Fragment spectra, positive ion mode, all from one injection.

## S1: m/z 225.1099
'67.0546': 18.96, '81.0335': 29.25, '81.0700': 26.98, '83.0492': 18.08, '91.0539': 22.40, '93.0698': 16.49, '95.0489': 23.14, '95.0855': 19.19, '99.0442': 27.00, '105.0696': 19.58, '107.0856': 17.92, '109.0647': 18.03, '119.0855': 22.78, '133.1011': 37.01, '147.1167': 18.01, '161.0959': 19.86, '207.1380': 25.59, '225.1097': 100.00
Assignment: Ion C10H18NaO4+, likely [M+Na]+ of C10H18O4; structure open. Another ion of the same compound would help confirm this. Confidence 0.76. RT 4.2 min.

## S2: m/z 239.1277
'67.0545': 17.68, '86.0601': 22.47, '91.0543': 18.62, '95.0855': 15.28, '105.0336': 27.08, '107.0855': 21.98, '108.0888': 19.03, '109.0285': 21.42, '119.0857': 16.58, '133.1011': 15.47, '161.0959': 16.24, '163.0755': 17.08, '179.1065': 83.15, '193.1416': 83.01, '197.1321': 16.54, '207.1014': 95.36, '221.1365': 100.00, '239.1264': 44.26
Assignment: Mass differences fit CH4O to 207.1014, C2H4O2 to 179.1065, C5H8O4 to 107.0855. Assigned ions: 207.1014 C12H15O3+, 179.1065 C11H15O2+, 105.0336 C7H5O+. Best ion formula, uncertain: C13H19O4+. Confidence 0.79. RT 4.3 min.
Structure candidates for C13H18O4 [M+H]+, most likely first: COC(=O)CCCC=CCC1=CC(O)CC1=O (0.07) | methyl 7-(3,5-dioxocyclopenten-1-yl)heptanoate, COC(=O)CCCCCCC1=CC(=O)CC1=O (0.03) | COC(=O)C1C(C(=O)OC)C2C3CCC(C3)C12 (0.03) | other (0.87)

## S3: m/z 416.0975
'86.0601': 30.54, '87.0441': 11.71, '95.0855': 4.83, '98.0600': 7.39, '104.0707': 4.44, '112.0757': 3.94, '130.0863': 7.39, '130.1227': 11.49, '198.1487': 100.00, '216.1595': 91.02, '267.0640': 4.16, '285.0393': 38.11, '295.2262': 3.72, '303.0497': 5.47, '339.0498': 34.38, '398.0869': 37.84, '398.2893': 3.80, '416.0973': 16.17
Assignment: Mass differences fit H2O to 398.0869. Ion formula C20H18NO9+; adduct and structure open. A better scan would help confirm this. RT 4.3 min.

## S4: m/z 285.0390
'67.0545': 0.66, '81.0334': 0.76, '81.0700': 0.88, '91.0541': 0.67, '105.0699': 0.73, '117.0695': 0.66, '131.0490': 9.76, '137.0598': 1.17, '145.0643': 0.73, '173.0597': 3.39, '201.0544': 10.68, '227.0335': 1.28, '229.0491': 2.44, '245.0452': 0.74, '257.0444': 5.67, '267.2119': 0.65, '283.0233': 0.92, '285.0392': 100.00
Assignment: Mass differences fit CO to 257.0444. Formula candidates: C15H9O6+, score 0.84. The first would be C15H8O6 as [M+H]+. If C15H9O6+: main product ions: 257.0444 C14H9O5+, 229.0491 C13H9O4+, 227.0335 C13H7O4+, 201.0544 C12H9O3+. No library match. RT 4.3 min.

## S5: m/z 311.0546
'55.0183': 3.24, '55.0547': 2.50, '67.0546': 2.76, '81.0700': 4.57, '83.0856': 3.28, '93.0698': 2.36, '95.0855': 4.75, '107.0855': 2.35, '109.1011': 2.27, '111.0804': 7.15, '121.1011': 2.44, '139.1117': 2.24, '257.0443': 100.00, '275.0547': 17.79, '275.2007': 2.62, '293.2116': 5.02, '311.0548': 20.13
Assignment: Best ion formula, uncertain: C17H11O6+. Confidence 0.51. RT 4.4 min.

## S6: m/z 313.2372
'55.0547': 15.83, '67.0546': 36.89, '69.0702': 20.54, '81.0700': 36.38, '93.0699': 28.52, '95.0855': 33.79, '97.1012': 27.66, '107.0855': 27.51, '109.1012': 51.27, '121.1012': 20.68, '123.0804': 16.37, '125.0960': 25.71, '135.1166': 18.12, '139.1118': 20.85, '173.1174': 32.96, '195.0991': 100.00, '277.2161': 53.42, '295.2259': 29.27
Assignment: Mass differences fit H2O to 295.2259, 2 H2O to 277.2161. Fragment formulas: 277.2161 C18H29O2+, 109.1012 C8H13+, 81.0700 C6H9+, 67.0546 C5H7+. Ion formula C18H33O4+; adduct and structure open. Confidence 1.00. RT 4.5 min.

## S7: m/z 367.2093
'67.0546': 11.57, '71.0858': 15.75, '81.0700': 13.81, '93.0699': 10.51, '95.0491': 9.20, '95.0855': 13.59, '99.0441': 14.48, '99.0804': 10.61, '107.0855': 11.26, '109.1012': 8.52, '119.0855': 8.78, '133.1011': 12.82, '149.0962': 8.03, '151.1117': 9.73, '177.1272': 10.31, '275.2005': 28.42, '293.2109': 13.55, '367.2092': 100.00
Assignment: Ion C18H32NaO6+, likely [M+Na]+ of C18H32O6; structure open. Confidence 0.76. RT 4.5 min.

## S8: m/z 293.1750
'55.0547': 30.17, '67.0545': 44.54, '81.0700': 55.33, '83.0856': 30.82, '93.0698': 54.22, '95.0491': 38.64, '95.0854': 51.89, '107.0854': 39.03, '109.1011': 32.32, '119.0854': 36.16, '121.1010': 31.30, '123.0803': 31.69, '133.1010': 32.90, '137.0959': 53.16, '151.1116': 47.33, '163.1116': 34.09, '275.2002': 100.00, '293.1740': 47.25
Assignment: Ion formula C17H25O4+; adduct and structure open. A better scan would help confirm this. Confidence 0.93. RT 4.5 min.

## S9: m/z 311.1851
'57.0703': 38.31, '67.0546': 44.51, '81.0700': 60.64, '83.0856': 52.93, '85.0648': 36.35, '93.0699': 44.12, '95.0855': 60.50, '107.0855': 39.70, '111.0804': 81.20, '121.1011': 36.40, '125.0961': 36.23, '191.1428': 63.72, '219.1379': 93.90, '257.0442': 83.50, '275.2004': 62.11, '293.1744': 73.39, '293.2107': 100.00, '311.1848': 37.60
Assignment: Mass differences fit H2O to 293.1744. Best ion formula, uncertain: C17H27O5+. Confidence 0.82. RT 4.5 min.

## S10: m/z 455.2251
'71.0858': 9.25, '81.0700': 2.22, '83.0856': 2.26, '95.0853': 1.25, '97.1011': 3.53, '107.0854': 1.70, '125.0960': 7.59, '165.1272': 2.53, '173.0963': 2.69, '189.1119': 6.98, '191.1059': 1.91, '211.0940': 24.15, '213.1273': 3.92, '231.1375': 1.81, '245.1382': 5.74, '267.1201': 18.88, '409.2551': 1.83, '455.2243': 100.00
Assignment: Best ion formula, uncertain: C21H36NaO9+. RT 4.6 min.

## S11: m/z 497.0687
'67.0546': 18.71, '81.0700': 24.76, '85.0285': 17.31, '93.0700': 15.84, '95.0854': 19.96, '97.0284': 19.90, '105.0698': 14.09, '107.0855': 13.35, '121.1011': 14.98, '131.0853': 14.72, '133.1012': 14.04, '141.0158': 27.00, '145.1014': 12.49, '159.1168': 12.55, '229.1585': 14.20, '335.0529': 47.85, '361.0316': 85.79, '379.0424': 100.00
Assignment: Best ion formula, uncertain: C22H18NaO12+. Confidence 0.53. RT 4.7 min.

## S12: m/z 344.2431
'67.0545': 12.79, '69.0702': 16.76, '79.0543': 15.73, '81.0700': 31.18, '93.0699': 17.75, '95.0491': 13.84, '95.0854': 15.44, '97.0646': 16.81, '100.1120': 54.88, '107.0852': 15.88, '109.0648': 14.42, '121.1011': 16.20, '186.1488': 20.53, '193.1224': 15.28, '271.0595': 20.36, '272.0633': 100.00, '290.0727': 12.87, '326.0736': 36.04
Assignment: Best ion formula, uncertain: C18H34NO5+. Another ion of the same compound would help confirm this. Confidence 0.70. RT 4.7 min.

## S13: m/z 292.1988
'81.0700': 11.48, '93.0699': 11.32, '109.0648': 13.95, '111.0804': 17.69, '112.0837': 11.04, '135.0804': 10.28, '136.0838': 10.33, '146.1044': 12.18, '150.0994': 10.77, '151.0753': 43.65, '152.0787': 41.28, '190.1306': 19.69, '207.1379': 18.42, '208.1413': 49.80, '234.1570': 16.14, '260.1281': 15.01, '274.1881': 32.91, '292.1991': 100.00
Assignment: Mass differences fit H2O to 274.1881. Ion formula C18H27O3+; adduct and structure open. What was isolated is the M+1 isotope of that ion. RT 4.7 min.

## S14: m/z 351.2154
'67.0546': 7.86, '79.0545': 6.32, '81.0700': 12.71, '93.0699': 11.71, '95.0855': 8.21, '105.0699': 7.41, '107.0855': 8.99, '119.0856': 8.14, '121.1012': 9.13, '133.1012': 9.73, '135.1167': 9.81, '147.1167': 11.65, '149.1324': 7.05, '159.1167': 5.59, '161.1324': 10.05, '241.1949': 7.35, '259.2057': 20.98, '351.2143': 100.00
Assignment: By mass alone: 161.1324 C12H17+, 93.0699 C7H9+, 81.0700 C6H9+. No formula scored well. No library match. RT 4.7 min.

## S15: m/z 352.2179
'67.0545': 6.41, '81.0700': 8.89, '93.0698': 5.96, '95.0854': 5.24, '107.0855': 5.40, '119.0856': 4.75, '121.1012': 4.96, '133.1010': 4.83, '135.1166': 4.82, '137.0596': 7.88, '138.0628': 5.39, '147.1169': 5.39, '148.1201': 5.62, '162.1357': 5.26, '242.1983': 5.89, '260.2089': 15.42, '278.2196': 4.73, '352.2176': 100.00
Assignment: By mass alone: 137.0596 C8H9O2+, 81.0700 C6H9+, 67.0545 C5H7+. No formula scored well. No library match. RT 4.7 min.

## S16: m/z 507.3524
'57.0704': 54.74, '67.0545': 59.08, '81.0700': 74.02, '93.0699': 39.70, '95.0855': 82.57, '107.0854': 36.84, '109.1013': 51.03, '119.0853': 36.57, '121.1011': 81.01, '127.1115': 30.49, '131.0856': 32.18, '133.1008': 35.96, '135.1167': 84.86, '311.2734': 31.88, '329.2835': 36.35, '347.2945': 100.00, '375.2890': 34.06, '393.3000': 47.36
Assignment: Best ion formula, uncertain: C26H51O9+. Another ion of the same compound would help confirm this. Confidence 0.79. RT 4.7 min.

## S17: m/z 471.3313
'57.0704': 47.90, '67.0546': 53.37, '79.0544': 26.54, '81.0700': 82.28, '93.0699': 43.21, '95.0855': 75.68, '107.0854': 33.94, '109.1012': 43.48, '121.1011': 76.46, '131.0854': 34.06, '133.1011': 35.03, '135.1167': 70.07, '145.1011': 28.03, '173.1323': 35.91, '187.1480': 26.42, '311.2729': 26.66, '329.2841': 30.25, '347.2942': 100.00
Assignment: Best ion formula, uncertain: C26H47O7+. Confidence 0.70. RT 4.7 min.

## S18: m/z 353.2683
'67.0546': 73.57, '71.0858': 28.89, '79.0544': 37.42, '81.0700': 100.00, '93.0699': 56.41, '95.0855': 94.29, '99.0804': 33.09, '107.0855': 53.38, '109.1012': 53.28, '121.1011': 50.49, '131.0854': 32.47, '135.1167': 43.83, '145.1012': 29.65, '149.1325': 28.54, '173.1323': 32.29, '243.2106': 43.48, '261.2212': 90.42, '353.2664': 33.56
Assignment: A weak lead: MG 18:3, C21H36O4, [M+H]+. Confidence 0.57. RT 4.7 min.

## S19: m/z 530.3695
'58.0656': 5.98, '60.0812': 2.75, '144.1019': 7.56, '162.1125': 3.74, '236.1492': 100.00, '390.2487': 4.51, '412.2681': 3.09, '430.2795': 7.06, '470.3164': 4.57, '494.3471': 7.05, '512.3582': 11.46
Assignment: Mass differences fit H2O to 512.3582. Peaks explained: 512.3582 C28H50NO7+, 494.3471 C28H48NO6+, 430.2795 C22H40NO7+, 236.1492 C10H22NO5+, 144.1019 C7H14NO2+, 58.0656 C3H8N+. A weak lead: LDGTS 18:2;O2, C28H51NO8, [M+H]+. Confidence 0.61. RT 4.7 min.

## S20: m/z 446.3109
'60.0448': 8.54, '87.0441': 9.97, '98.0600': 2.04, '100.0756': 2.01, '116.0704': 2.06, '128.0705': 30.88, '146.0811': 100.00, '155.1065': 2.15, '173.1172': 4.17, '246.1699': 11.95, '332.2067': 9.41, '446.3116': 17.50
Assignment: Best ion formula, uncertain: C23H44NO7+. Confidence 0.51. RT 4.7 min.

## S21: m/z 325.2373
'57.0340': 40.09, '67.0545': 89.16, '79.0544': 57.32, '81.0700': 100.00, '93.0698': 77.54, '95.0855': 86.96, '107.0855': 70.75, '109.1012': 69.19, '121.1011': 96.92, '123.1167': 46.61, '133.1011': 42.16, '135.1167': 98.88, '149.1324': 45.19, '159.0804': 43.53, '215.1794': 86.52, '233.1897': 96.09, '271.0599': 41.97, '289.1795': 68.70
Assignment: Fragments: 233.1897 C16H25O+, 95.0855 C7H11+, 81.0700 C6H9+, 67.0545 C5H7+. Likely the lipid MG 16:3 (C19H32O4, [M+H]+). Confidence 0.84. RT 4.8 min.

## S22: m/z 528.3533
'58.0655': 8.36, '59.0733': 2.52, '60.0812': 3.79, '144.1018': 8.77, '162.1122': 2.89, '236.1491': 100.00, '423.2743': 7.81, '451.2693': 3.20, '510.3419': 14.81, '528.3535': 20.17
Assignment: Mass differences fit H2O to 510.3419. A weak lead: LDGTS 18:3;O2, C28H49NO8, [M+H]+. Confidence 0.74. RT 4.8 min.

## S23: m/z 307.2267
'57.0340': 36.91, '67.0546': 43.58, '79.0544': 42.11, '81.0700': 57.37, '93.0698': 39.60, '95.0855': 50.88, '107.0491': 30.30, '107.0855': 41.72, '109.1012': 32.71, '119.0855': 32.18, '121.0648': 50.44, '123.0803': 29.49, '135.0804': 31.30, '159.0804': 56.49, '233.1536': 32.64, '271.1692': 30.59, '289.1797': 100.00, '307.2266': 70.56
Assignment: Ion formula C19H31O3+; adduct and structure open. Confidence 1.00. RT 4.8 min.

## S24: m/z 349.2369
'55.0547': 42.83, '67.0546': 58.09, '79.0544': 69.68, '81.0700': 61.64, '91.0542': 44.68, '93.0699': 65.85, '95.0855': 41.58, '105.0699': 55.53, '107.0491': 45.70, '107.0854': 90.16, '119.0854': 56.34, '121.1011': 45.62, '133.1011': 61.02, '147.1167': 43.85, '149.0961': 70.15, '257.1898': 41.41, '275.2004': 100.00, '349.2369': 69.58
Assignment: A weak lead: MG 18:4;O, C21H34O5, [M+H-H2O]+. Confidence 0.57. RT 4.9 min.

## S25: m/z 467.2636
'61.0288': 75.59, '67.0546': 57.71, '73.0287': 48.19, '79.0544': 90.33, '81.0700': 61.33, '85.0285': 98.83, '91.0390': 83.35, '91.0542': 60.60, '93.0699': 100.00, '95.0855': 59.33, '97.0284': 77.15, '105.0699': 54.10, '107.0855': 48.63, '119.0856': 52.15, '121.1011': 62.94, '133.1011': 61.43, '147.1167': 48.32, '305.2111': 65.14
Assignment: Mass differences fit C6H10O5 to 305.2111. Likely the lipid MGMG 16:4 (C25H40O9, [M+H-H2O]+). Confidence 0.77. RT 4.9 min.

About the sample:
Source given for the study: environmental samples
Mass spectrometer: Q Exactive
Preparation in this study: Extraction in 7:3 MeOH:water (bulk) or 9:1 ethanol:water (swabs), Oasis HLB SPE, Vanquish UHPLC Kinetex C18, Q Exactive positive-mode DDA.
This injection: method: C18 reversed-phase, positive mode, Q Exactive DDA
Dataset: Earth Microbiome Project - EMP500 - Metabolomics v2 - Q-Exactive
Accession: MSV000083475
